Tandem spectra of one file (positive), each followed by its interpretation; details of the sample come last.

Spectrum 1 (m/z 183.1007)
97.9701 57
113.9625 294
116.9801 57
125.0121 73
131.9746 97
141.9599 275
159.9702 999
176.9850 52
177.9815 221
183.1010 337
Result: Likely inorganic or metal-containing ion. RT = 0.9 min

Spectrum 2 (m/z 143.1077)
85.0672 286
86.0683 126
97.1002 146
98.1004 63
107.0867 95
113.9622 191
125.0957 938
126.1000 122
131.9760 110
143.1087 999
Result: Mass differences fit 2 H2O to 107.0867. No formula scored well. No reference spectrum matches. RT = 1.0 min

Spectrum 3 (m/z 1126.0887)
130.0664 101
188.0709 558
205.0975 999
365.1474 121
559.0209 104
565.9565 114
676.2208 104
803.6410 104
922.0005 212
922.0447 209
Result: Fragments with one fitting formula: 130.0664 C9H8N+. No formula scored well. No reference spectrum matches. RT = 1.0 min

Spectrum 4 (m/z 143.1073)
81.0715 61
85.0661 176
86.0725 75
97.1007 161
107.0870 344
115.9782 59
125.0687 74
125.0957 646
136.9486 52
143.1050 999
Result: Mass differences fit 2 H2O to 107.0870. Fragments with one fitting formula: 97.1007 C7H13+. Candidate ion formulas, none certain: C8H15O2+ (score 0.46, explains 16%). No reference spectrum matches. RT = 1.0 min

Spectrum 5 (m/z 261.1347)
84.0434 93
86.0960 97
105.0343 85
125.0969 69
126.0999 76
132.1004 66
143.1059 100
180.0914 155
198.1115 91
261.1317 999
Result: Fragments with one fitting formula: 125.0969 C8H13O+, 86.0960 C5H12N+. No formula scored well. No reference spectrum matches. RT = 1.0 min

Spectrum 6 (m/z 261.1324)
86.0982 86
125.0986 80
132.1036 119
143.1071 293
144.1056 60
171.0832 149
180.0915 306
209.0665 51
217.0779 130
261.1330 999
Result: No formula scored well. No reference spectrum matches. RT = 1.0 min

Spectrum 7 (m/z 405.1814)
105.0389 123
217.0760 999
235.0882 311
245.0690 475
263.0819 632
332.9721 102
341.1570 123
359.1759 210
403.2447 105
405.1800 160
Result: Best ion formula, uncertain: C24H25N2O4+. RT = 1.0 min.
Fragment ions: 405.1800 = C24H25N2O4+ (precursor); 359.1759 = C23H23N2O2+; 263.0819 = C16H11N2O2+; 245.0690 = C13H11NO4+•; 235.0882 = C15H11N2O+; 217.0760 = C15H9N2+

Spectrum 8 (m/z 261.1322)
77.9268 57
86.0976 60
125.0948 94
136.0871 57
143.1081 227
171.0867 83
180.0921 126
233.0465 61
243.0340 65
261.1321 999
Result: Fragments with one fitting formula: 136.0871 C7H10N3+, 86.0976 C5H12N+. No formula scored well. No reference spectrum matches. RT = 1.0 min

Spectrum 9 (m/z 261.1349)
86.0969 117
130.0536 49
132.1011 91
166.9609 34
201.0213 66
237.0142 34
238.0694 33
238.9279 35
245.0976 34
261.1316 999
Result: Fragments with one fitting formula: 86.0969 C5H12N+. No formula scored well. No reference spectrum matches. RT = 1.1 min

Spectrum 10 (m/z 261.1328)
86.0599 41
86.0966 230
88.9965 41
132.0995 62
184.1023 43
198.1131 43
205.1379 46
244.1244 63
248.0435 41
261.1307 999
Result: Fragments with one fitting formula: 86.0966 C5H12N+, 86.0599 C4H8NO+. No formula scored well. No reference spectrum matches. RT = 1.1 min

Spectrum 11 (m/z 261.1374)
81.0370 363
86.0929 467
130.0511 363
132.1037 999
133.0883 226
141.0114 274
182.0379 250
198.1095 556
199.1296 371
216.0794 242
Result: Mass differences fit C2H7N to 216.0794. No formula scored well. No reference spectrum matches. RT = 1.2 min

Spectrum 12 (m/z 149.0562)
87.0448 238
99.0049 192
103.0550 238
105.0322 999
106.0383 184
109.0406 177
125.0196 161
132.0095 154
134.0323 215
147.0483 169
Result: Fragments with one fitting formula: 87.0448 C4H7O2+. No formula scored well. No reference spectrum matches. RT = 1.5 min

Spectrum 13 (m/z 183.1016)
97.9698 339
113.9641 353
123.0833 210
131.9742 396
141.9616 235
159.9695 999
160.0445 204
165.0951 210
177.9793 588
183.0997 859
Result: Likely inorganic or metal-containing ion. RT = 1.6 min

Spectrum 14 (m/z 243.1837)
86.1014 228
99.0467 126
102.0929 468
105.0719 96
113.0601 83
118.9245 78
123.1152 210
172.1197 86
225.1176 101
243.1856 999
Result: No formula scored well. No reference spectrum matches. RT = 1.7 min

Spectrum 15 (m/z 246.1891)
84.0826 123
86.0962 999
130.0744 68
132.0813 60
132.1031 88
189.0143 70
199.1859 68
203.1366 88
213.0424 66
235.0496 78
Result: Fragments with one fitting formula: 86.0962 C5H12N+. No formula scored well. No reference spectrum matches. RT = 1.7 min

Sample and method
Instrument: maXis
Study design: Stool samples from people who do or do not consume fermented foods were analysed by untargeted LC-MS/MS to find metabolites linked to fermented food consumption. Samples come from a 4-week longitudinal cohort.
This injection: run type: blank
Data set: Danone fermentation study
